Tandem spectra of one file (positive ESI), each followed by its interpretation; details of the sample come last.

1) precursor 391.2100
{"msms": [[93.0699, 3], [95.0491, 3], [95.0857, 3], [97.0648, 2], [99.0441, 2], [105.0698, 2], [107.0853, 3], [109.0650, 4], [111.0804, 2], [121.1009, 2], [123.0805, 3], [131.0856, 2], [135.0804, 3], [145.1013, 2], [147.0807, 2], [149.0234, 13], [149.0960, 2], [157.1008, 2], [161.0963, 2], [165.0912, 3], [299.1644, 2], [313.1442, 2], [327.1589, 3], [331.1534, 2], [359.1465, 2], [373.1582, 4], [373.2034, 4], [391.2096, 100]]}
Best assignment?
Best ion formula, uncertain: C20H32NaO6+. (p = 0.63). Elutes at 7.1 min.
Peak formulas, by exact mass: 93.0699 C7H9+; 95.0491 C6H7O+; 95.0857 C7H11+; 97.0648 C6H9O+; 99.0441 C5H7O2+; 105.0698 C8H9+; 107.0853 C8H11+; 109.0650 C7H9O+; 111.0804 C7H11O+; 131.0856 C10H11+; 135.0804 C9H11O+; 145.1013 C11H13+; 147.0807 C10H11O+; 149.0234 C8H5O3+; 149.0960 C10H13O+; 157.1008 C12H13+; 161.0963 C11H13O+; 165.0912 C10H13O2+; 299.1644 C19H23O3+; 391.2096 C20H32NaO6+ precursor

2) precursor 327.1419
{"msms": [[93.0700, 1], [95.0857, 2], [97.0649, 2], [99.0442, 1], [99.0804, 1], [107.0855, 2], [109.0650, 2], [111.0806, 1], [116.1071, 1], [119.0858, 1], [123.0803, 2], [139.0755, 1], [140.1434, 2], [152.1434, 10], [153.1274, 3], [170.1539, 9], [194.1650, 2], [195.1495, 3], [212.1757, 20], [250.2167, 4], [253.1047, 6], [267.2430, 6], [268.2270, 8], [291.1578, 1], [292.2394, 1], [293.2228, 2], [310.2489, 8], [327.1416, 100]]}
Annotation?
Best ion formula, uncertain: C14H24NaO7+. A better scan would help confirm this. Elutes at 7.2 min.

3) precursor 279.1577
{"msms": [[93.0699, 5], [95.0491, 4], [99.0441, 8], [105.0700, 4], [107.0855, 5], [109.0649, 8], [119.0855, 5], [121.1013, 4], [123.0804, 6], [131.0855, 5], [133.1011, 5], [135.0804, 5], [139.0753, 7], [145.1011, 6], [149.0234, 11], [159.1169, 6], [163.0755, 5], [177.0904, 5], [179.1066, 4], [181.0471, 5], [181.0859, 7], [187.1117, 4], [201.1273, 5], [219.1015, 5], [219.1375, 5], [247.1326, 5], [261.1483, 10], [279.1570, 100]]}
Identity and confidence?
Best ion formula, uncertain: C14H24NaO4+. A better scan would help confirm this. (p = 0.68). Elutes at 7.0 min.
Peak formulas, by exact mass: 93.0699 C7H9+; 95.0491 C6H7O+; 99.0441 C5H7O2+; 105.0700 C8H9+; 107.0855 C8H11+; 109.0649 C7H9O+; 119.0855 C9H11+; 131.0855 C10H11+; 133.1011 C10H13+; 135.0804 C9H11O+; 139.0753 C8H11O2+; 145.1011 C11H13+; 159.1169 C12H15+; 177.0904 C11H13O2+; 179.1066 C11H15O2+; 181.0471 C7H10NaO4+; 181.0859 C10H13O3+; 187.1117 C13H15O+; 201.1273 C14H17O+; 219.1375 C14H19O2+; 279.1570 C14H24NaO4+ precursor

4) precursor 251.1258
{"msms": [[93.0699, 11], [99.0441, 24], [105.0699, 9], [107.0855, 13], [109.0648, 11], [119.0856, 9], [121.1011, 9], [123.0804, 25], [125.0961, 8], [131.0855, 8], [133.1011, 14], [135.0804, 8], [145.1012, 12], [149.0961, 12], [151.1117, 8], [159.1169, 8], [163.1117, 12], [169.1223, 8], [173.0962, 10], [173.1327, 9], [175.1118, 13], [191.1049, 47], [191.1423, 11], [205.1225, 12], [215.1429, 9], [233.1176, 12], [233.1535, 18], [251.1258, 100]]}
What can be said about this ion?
Likely formula C12H20O4 ([M+Na]+, ion C12H20NaO4+). (p = 0.85). Elutes at 7.0 min.
Peak formulas, by exact mass: 93.0699 C7H9+; 99.0441 C5H7O2+; 105.0699 C8H9+; 107.0855 C8H11+; 109.0648 C7H9O+; 119.0856 C9H11+; 125.0961 C8H13O+; 131.0855 C10H11+; 133.1011 C10H13+; 135.0804 C9H11O+; 145.1012 C11H13+; 149.0961 C10H13O+; 151.1117 C10H15O+; 159.1169 C12H15+; 163.1117 C11H15O+; 169.1223 C10H17O2+; 173.0962 C12H13O+; 175.1118 C12H15O+; 191.1049 C10H16NaO2+; 251.1258 C12H20NaO4+ precursor

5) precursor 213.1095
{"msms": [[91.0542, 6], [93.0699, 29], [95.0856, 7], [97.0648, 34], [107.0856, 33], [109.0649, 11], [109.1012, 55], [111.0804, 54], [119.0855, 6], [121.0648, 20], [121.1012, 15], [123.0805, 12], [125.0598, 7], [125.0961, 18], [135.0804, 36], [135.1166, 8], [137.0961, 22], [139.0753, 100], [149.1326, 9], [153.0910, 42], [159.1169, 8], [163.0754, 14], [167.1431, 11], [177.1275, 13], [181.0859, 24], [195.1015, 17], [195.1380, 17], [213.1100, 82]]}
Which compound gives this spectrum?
Best ion formula, uncertain: C9H18NaO4+. (p = 0.64). Elutes at 7.0 min.
Peak formulas, by exact mass: 91.0542 C7H7+; 93.0699 C7H9+; 95.0856 C7H11+; 97.0648 C6H9O+; 107.0856 C8H11+; 109.0649 C7H9O+; 109.1012 C8H13+; 111.0804 C7H11O+; 119.0855 C9H11+; 121.0648 C8H9O+; 125.0598 C7H9O2+; 125.0961 C8H13O+; 135.0804 C9H11O+; 137.0961 C9H13O+; 139.0753 C8H11O2+; 153.0910 C9H13O2+; 213.1100 C9H18NaO4+ precursor

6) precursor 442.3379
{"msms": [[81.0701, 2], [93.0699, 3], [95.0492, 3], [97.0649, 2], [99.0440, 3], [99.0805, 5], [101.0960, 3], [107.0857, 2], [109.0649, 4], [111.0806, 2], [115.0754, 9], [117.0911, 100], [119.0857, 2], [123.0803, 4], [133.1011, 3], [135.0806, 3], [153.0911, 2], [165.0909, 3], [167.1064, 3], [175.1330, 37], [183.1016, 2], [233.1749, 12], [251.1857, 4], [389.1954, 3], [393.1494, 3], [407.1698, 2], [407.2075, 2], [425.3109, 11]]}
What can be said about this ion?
Likely PPG (7), CC(O)COC(C)COC(C)COC(C)COC(C)COC(C)COC(C)CO (C21H44O8, [M+NH4]+). Likely class: Organooxygen compounds. (p = 0.73). Elutes at 7.0 min.
Structure candidates for C21H44O8 [M+NH4]+, most likely first: PPG (7), CC(O)COC(C)COC(C)COC(C)COC(C)COC(C)COC(C)CO 0.73; CC(O)COCC(C)OCC(C)OCC(C)OCC(C)OCC(C)OCC(C)O 0.04; something else 0.23
Peak formulas, by exact mass: 99.0805 C6H11O+; 109.0649 C7H9O+; 115.0754 C6H11O2+; 117.0911 C6H13O2+; 175.1330 C9H19O3+; 233.1749 C12H25O4+; 425.3109 C21H45O8+

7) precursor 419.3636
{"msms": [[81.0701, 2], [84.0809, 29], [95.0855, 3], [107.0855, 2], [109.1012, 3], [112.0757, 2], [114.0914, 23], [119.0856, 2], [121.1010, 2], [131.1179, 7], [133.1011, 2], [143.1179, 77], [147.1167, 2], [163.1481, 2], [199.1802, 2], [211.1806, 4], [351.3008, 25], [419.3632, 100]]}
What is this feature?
Likely formula C26H46N2O2 ([M+H]+, ion C26H47N2O2+). (p = 0.77). Elutes at 7.1 min.
Peak formulas, by exact mass: 84.0809 C5H10N+; 114.0914 C6H12NO+; 131.1179 C6H15N2O+; 143.1179 C7H15N2O+; 211.1806 C12H23N2O+; 351.3008 C21H39N2O2+; 419.3632 C26H47N2O2+ precursor

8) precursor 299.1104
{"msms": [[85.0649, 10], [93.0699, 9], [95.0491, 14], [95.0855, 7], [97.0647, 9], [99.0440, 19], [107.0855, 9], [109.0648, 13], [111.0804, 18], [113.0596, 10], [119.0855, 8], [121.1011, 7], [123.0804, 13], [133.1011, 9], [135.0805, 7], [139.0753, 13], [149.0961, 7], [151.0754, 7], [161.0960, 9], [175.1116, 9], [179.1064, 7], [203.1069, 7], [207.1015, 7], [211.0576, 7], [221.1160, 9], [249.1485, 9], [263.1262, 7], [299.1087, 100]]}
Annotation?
Best ion formula, uncertain: C12H20NaO7+. Another ion of the same compound would help confirm this. (p = 0.76). Elutes at 6.9 min.
Peak formulas, by exact mass: 85.0649 C5H9O+; 93.0699 C7H9+; 95.0491 C6H7O+; 95.0855 C7H11+; 97.0647 C6H9O+; 99.0440 C5H7O2+; 107.0855 C8H11+; 109.0648 C7H9O+; 111.0804 C7H11O+; 113.0596 C6H9O2+; 119.0855 C9H11+; 133.1011 C10H13+; 135.0805 C9H11O+; 139.0753 C8H11O2+; 149.0961 C10H13O+; 151.0754 C9H11O2+; 161.0960 C11H13O+; 179.1064 C11H15O2+; 207.1015 C12H15O3+; 211.0576 C8H12NaO5+; 299.1087 C12H20NaO7+ precursor

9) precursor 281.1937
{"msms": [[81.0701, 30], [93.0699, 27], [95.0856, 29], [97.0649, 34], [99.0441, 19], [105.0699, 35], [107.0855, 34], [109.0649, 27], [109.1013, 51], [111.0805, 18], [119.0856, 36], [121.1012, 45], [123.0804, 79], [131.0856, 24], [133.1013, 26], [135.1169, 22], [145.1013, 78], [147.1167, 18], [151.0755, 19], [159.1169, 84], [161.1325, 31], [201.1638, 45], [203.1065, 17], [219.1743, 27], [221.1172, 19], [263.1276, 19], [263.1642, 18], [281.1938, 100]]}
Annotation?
Fragments with one fitting formula: 161.1325 C12H17+, 147.1167 C11H15+, 135.1169 C10H15+, 133.1013 C10H13+, 119.0856 C9H11+, 111.0805 C7H11O+, 109.1013 C8H13+, 109.0649 C7H9O+, 107.0855 C8H11+, 105.0699 C8H9+, 97.0649 C6H9O+, 95.0856 C7H11+, 93.0699 C7H9+, 81.0701 C6H9+. Candidate ion formulas, none certain: C17H29OS+ (score 0.33, explains 96%). Elutes at 7.1 min.

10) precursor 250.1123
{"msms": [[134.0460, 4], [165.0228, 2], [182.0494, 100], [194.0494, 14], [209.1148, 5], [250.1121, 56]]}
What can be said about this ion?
Tentatively N-(3-methylbut-2-enyl)-2-methylsulfanyl-7H-purin-6-amine, CSc1nc(NCC=C(C)C)c2[nH]cnc2n1 (C11H15N5S, [M+H]+). (p = 0.61). Elutes at 7.2 min.
Structure candidates for C11H15N5S [M+H]+, most likely first: N-(3-methylbut-2-enyl)-2-methylsulfanyl-7H-purin-6-amine, CSc1nc(NCC=C(C)C)c2[nH]cnc2n1 0.61; something else 0.39
Peak formulas, by exact mass: 134.0460 C5H4N5+; 182.0494 C6H8N5S+; 194.0494 C7H8N5S+; 250.1121 C11H16N5S+ precursor

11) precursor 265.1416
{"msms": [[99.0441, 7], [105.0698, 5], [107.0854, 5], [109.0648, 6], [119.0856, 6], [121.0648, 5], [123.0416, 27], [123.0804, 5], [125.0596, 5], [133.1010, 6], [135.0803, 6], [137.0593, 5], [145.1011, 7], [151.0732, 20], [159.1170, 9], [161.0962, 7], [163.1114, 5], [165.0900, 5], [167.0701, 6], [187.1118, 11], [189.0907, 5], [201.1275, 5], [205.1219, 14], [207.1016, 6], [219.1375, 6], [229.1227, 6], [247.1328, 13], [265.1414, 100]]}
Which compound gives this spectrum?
Likely formula C13H22O4 ([M+Na]+, ion C13H22NaO4+). Another ion of the same compound would help confirm this. (p = 0.77). Elutes at 7.0 min.
Peak formulas, by exact mass: 99.0441 C5H7O2+; 105.0698 C8H9+; 107.0854 C8H11+; 109.0648 C7H9O+; 119.0856 C9H11+; 121.0648 C8H9O+; 123.0416 C5H8NaO2+; 125.0596 C7H9O2+; 133.1010 C10H13+; 135.0803 C9H11O+; 137.0593 C8H9O2+; 145.1011 C11H13+; 151.0732 C7H12NaO2+; 159.1170 C12H15+; 161.0962 C11H13O+; 163.1114 C11H15O+; 167.0701 C9H11O3+; 187.1118 C13H15O+; 205.1219 C13H17O2+; 265.1414 C13H22NaO4+ precursor

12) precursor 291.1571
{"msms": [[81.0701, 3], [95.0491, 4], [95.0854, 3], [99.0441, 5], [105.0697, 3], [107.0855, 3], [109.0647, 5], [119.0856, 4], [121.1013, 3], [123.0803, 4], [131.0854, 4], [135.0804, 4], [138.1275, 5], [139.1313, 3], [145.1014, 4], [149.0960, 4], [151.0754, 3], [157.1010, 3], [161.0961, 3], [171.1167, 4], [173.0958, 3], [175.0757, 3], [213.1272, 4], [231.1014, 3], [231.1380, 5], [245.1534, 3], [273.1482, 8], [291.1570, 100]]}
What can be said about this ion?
Likely formula C15H24O4 ([M+Na]+, ion C15H24NaO4+). (p = 0.95). Elutes at 7.2 min.
Peak formulas, by exact mass: 81.0701 C6H9+; 95.0491 C6H7O+; 95.0854 C7H11+; 99.0441 C5H7O2+; 105.0697 C8H9+; 107.0855 C8H11+; 109.0647 C7H9O+; 119.0856 C9H11+; 131.0854 C10H11+; 135.0804 C9H11O+; 145.1014 C11H13+; 149.0960 C10H13O+; 151.0754 C9H11O2+; 157.1010 C12H13+; 161.0961 C11H13O+; 171.1167 C13H15+; 173.0958 C12H13O+; 213.1272 C15H17O+; 231.1380 C15H19O2+; 291.1570 C15H24NaO4+ precursor

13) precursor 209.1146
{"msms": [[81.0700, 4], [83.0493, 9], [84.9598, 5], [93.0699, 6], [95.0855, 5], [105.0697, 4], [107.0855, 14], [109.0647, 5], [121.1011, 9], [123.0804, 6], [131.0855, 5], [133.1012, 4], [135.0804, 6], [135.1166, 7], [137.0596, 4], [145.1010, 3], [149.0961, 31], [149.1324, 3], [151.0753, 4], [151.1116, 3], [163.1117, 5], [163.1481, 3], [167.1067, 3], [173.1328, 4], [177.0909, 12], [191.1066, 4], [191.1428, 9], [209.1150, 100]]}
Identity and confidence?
Likely formula C10H18O3 ([M+Na]+, ion C10H18NaO3+). (p = 0.74). Elutes at 7.2 min.
Peak formulas, by exact mass: 81.0700 C6H9+; 83.0493 C5H7O+; 93.0699 C7H9+; 95.0855 C7H11+; 105.0697 C8H9+; 107.0855 C8H11+; 109.0647 C7H9O+; 131.0855 C10H11+; 133.1012 C10H13+; 135.0804 C9H11O+; 135.1166 C10H15+; 149.0961 C10H13O+; 151.1116 C10H15O+; 167.1067 C10H15O2+; 209.1150 C10H18NaO3+ precursor

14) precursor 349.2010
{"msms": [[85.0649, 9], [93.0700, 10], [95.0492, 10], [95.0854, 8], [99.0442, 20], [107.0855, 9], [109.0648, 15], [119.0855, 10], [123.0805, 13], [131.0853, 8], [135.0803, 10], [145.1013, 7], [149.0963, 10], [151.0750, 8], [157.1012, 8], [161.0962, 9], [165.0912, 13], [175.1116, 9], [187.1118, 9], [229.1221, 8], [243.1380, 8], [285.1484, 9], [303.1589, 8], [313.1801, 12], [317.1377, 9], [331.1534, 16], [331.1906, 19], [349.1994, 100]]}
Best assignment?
Likely formula C20H28O5 ([M+H]+, ion C20H29O5+). (p = 0.78). Elutes at 7.2 min.
Peak formulas, by exact mass: 85.0649 C5H9O+; 93.0700 C7H9+; 95.0492 C6H7O+; 95.0854 C7H11+; 99.0442 C5H7O2+; 107.0855 C8H11+; 109.0648 C7H9O+; 119.0855 C9H11+; 131.0853 C10H11+; 135.0803 C9H11O+; 145.1013 C11H13+; 149.0963 C10H13O+; 151.0750 C9H11O2+; 157.1012 C12H13+; 161.0962 C11H13O+; 165.0912 C10H13O2+; 175.1116 C12H15O+; 187.1118 C13H15O+; 229.1221 C15H17O2+; 243.1380 C16H19O2+; 285.1484 C18H21O3+; 303.1589 C18H23O4+; 313.1801 C20H25O3+; 331.1906 C20H27O4+; 349.1994 C20H29O5+ precursor

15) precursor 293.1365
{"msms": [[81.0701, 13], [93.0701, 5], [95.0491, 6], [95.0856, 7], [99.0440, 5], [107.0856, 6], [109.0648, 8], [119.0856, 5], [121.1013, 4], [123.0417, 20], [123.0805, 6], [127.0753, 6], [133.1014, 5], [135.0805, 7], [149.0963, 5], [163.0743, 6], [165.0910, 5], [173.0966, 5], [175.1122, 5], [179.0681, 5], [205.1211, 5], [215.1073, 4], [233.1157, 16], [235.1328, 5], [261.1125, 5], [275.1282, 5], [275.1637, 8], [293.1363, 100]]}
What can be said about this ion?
Best ion formula, uncertain: C14H22NaO5+. (p = 0.64). Elutes at 7.1 min.
Peak formulas, by exact mass: 81.0701 C6H9+; 93.0701 C7H9+; 95.0491 C6H7O+; 95.0856 C7H11+; 99.0440 C5H7O2+; 107.0856 C8H11+; 109.0648 C7H9O+; 119.0856 C9H11+; 123.0417 C5H8NaO2+; 127.0753 C7H11O2+; 133.1014 C10H13+; 135.0805 C9H11O+; 149.0963 C10H13O+; 165.0910 C10H13O2+; 173.0966 C12H13O+; 175.1122 C12H15O+; 179.0681 C8H12NaO3+; 215.1073 C14H15O2+; 233.1157 C12H18NaO3+; 235.1328 C14H19O3+; 293.1363 C14H22NaO5+ precursor

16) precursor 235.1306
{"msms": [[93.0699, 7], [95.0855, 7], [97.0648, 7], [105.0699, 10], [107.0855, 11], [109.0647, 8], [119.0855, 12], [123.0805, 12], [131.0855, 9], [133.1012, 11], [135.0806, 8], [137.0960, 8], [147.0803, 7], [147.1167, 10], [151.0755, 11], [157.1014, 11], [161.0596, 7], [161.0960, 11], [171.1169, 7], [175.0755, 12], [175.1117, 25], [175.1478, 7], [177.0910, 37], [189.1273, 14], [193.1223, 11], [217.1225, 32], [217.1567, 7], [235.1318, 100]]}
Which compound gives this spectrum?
Likely formula C12H20O3 ([M+Na]+, ion C12H20NaO3+). (p = 0.86). Elutes at 7.2 min.
Peak formulas, by exact mass: 93.0699 C7H9+; 95.0855 C7H11+; 97.0648 C6H9O+; 105.0699 C8H9+; 107.0855 C8H11+; 109.0647 C7H9O+; 119.0855 C9H11+; 131.0855 C10H11+; 133.1012 C10H13+; 135.0806 C9H11O+; 137.0960 C9H13O+; 147.0803 C10H11O+; 147.1167 C11H15+; 151.0755 C9H11O2+; 157.1014 C12H13+; 161.0960 C11H13O+; 175.1117 C12H15O+; 193.1223 C12H17O2+; 235.1318 C12H20NaO3+ precursor

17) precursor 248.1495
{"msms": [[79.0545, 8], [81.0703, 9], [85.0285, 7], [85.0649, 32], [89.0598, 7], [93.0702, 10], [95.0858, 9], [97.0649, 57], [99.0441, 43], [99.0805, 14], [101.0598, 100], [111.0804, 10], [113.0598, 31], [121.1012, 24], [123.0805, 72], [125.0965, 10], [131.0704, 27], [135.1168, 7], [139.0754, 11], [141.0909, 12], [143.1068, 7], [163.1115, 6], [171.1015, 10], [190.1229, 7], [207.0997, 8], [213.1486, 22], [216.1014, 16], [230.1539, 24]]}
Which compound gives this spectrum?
Likely formula C11H18O5 ([M+NH4]+, ion C11H22NO5+). (p = 0.83). Elutes at 7.0 min.
Peak formulas, by exact mass: 79.0545 C6H7+; 81.0703 C6H9+; 85.0285 C4H5O2+; 85.0649 C5H9O+; 89.0598 C4H9O2+; 93.0702 C7H9+; 95.0858 C7H11+; 97.0649 C6H9O+; 99.0441 C5H7O2+; 99.0805 C6H11O+; 101.0598 C5H9O2+; 111.0804 C7H11O+; 113.0598 C6H9O2+; 125.0965 C8H13O+; 131.0704 C6H11O3+; 135.1168 C10H15+; 139.0754 C8H11O2+; 141.0909 C8H13O2+; 143.1068 C8H15O2+; 171.1015 C9H15O3+

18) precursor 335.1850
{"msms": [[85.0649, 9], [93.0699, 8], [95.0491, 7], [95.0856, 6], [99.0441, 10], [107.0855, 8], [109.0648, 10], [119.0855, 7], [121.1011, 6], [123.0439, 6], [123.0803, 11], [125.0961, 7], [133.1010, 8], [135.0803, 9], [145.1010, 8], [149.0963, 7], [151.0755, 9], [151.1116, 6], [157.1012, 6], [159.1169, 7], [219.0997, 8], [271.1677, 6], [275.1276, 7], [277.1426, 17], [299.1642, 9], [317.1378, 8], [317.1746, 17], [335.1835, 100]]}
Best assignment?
Composition C19H27O5+; not identified further. A better scan would help confirm this. (p = 0.93). Elutes at 6.9 min.
Peak formulas, by exact mass: 85.0649 C5H9O+; 93.0699 C7H9+; 95.0491 C6H7O+; 95.0856 C7H11+; 99.0441 C5H7O2+; 107.0855 C8H11+; 109.0648 C7H9O+; 119.0855 C9H11+; 123.0439 C7H7O2+; 125.0961 C8H13O+; 133.1010 C10H13+; 135.0803 C9H11O+; 145.1010 C11H13+; 149.0963 C10H13O+; 151.0755 C9H11O2+; 151.1116 C10H15O+; 157.1012 C12H13+; 159.1169 C12H15+; 275.1276 C16H19O4+; 277.1426 C16H21O4+; 299.1642 C19H23O3+; 317.1746 C19H25O4+; 335.1835 C19H27O5+ precursor

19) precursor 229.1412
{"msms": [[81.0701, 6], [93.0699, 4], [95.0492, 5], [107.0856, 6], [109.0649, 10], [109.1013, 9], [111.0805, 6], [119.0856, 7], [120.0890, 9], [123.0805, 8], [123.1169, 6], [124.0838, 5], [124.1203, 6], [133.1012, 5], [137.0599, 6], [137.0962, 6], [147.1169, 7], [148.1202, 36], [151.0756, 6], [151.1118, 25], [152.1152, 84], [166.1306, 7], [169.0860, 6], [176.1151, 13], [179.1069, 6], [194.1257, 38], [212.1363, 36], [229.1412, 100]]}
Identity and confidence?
Fragments with one fitting formula: 169.0860 C9H13O3+. Elutes at 7.1 min.

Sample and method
Source given for the study: environmental samples
Acquired on: Q Exactive
Preparation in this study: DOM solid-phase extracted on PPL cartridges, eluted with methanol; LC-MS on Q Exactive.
Sample: extract: PPL solid-phase extraction, methanol; setting: water depth 12 m; material: seawater dissolved organic matter (PPL extract)
Project: DOM - Patagonia Fjord
Keywords: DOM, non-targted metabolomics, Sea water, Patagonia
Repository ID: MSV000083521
